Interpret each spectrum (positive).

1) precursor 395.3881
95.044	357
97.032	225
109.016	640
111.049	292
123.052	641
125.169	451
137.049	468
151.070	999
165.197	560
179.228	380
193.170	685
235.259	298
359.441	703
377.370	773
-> Composition C26H51O2+; not identified further. A better scan would help confirm this. Much of the strong signal is not assigned to this ion. Elutes at 30.1 min.

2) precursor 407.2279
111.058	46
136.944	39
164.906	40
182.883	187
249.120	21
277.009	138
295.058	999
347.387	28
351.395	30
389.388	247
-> Composition C20H39O4S2+; not identified further. A better scan would help confirm this. Much of the strong signal is not assigned to this ion. Elutes at 30.8 min.

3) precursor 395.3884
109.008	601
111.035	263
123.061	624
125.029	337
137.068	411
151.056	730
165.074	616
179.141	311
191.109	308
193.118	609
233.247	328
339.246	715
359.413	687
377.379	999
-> Tentatively the lipid FA 26:1 (C26H50O2, [M+H]+). Much of the strong signal is not assigned to this ion. Elutes at 31.2 min.

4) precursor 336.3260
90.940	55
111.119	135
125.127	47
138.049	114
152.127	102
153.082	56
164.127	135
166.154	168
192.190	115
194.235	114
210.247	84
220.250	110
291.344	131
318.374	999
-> Composition C22H42NO+; not identified further. A better scan would help confirm this. Much of the strong signal is not assigned to this ion. Elutes at 30.2 min.

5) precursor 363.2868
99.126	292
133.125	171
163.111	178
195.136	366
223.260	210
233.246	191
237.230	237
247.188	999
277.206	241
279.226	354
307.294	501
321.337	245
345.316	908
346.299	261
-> Ion formula probably C21H40NaO3+. Another ion of the same compound would help confirm this. Much of the strong signal is not assigned to this ion. Elutes at 30.2 min.

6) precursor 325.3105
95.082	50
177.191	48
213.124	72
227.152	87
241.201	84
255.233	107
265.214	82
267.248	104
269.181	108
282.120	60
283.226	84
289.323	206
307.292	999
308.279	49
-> Ion formula probably C21H41O2+. A better scan would help confirm this. Much of the strong signal is not assigned to this ion. Elutes at 30.3 min.

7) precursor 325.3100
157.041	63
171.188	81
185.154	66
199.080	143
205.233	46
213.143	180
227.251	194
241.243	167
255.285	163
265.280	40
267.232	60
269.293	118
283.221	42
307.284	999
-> Composition C21H41O2+; not identified further. A better scan would help confirm this. Much of the strong signal is not assigned to this ion. Elutes at 31.3 min.

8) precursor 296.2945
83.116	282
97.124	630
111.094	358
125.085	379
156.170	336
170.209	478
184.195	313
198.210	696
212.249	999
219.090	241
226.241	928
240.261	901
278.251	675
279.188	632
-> Ion formula probably C19H38NO+. Much of the strong signal is not assigned to this ion. Elutes at 30.7 min.

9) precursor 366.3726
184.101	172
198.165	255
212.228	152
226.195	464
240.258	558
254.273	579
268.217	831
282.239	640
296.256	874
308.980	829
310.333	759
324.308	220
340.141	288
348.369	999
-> Composition C24H48NO+; not identified further. A better scan would help confirm this. Much of the strong signal is not assigned to this ion. Elutes at 29.4 min.

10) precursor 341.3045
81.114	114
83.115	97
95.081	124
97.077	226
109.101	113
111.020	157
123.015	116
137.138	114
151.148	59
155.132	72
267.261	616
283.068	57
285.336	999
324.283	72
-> Ion formula probably C21H41O3+. A better scan would help confirm this. Much of the strong signal is not assigned to this ion. Elutes at 30.5 min.

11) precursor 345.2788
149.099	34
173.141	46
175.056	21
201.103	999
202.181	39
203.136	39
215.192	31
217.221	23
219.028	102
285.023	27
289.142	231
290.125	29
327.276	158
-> Composition C23H37O2+; not identified further. A better scan would help confirm this. Much of the strong signal is not assigned to this ion. Elutes at 30.6 min.

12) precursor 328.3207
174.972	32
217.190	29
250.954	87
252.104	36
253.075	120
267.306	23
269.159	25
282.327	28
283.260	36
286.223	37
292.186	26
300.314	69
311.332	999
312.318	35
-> Composition C20H42NO2+; not identified further. Much of the strong signal is not assigned to this ion. Elutes at 29.4 min.

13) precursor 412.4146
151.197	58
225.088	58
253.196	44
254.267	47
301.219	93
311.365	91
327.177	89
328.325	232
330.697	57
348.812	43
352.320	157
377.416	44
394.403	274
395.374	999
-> Ion formula probably C26H54NO2+. Elutes at 30.3 min.

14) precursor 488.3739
107.085	106	C8H11+
135.080	229	C9H11O+
137.019	217
149.096	297	C10H13O+
163.075	123	C10H11O2+
163.148	124	C12H19+
177.091	156	C11H13O2+
187.148	147	C14H19+
191.143	252	C13H19O+
205.159	554	C14H21O+
215.142	116	C15H19O+
233.153	994	C15H21O2+
251.164	412	C15H23O3+
329.242	999
-> Likely formula C30H46O4 ([M+NH4]+, ion C30H50NO4+). Elutes at 31.4 min.

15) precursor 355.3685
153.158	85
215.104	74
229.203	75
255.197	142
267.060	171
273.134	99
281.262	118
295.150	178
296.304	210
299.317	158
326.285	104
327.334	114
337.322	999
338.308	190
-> Reads as siloxane background ion. A better scan would help confirm this. Elutes at 31.1 min.

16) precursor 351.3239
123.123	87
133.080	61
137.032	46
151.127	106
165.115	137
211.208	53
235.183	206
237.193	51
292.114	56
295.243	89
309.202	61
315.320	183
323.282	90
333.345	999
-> Ion formula probably C23H43O2+. A better scan would help confirm this. Much of the strong signal is not assigned to this ion. Elutes at 30.9 min.

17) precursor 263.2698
132.138	999	C7H18NO+
164.921	31
191.993	26
204.231	24
225.761	21
-> Ion formula probably C14H35N2O2+. A better scan would help confirm this. Elutes at 31.2 min.

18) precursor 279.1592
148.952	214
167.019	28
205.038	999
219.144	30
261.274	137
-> Composition C16H23O4+; not identified further. A better scan would help confirm this. Much of the strong signal is not assigned to this ion. Elutes at 31.2 min.

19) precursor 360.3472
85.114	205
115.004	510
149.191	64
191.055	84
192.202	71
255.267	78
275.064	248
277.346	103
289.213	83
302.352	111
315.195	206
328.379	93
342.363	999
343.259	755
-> Ion formula probably C21H46NO3+. Much of the strong signal is not assigned to this ion. Elutes at 30.4 min.

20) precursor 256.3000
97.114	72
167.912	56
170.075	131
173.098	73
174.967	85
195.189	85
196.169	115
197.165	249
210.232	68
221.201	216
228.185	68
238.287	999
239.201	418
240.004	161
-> Ion formula probably C17H38N+. Much of the strong signal is not assigned to this ion. Elutes at 31.2 min.

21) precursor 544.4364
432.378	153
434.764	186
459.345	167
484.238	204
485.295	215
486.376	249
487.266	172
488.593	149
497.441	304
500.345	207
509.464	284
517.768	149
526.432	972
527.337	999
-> Ion formula probably C34H58NO4+. Much of the strong signal is not assigned to this ion. Elutes at 29.9 min.

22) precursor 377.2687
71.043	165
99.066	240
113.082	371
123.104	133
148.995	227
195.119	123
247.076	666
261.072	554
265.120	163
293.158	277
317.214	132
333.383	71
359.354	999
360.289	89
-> Ion formula probably C23H37O4+. A better scan would help confirm this. Much of the strong signal is not assigned to this ion. Elutes at 29.6 min.

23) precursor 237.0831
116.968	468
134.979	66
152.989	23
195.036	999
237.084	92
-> Likely calcium adduct ion: CaC8H21O3S+. Elutes at 29.4 min.

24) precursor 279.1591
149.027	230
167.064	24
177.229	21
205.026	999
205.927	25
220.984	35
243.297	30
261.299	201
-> Composition C16H23O4+; not identified further. A better scan would help confirm this. Much of the strong signal is not assigned to this ion. Elutes at 30.1 min.

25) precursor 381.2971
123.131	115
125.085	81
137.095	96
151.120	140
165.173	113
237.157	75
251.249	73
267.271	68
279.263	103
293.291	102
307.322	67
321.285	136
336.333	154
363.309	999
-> Ion formula probably C21H42NaO4+. A better scan would help confirm this. Much of the strong signal is not assigned to this ion. Elutes at 30.4 min.

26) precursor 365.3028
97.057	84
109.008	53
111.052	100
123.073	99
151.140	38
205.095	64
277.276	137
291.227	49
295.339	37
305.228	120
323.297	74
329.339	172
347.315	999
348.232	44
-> Ion formula probably C21H42NaO3+. Another ion of the same compound would help confirm this. Much of the strong signal is not assigned to this ion. Elutes at 29.7 min.

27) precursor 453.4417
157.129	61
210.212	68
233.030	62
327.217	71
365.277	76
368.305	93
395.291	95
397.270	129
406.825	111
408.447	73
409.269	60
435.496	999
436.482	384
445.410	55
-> Ion formula probably C28H57N2O2+. A better scan would help confirm this. Much of the strong signal is not assigned to this ion. Elutes at 30.3 min.

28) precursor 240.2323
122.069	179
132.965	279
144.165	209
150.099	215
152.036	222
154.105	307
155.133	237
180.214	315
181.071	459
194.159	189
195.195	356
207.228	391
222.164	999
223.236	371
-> Ion formula probably C15H30NO+. Possibly formed in the source. Much of the strong signal is not assigned to this ion. Elutes at 30.5 min.

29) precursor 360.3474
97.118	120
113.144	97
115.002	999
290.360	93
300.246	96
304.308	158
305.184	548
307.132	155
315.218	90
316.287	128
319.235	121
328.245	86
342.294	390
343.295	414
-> Ion formula probably C21H46NO3+. A better scan would help confirm this. Much of the strong signal is not assigned to this ion. Elutes at 29.4 min.

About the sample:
Species: Homo sapiens
Mass spectrometer: LTQ Orbitrap Velos
Study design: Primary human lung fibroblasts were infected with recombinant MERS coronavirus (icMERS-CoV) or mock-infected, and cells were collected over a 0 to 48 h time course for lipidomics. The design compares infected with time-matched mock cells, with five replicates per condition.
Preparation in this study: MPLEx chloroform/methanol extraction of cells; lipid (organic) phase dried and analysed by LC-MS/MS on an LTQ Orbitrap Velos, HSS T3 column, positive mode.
Sample metadata: method: lipidomics LC-MS/MS, positive mode, HSS T3, LTQ Orbitrap Velos; material: primary lung fibroblasts; time: 36 h; treatment: mock infection (no virus)
Title: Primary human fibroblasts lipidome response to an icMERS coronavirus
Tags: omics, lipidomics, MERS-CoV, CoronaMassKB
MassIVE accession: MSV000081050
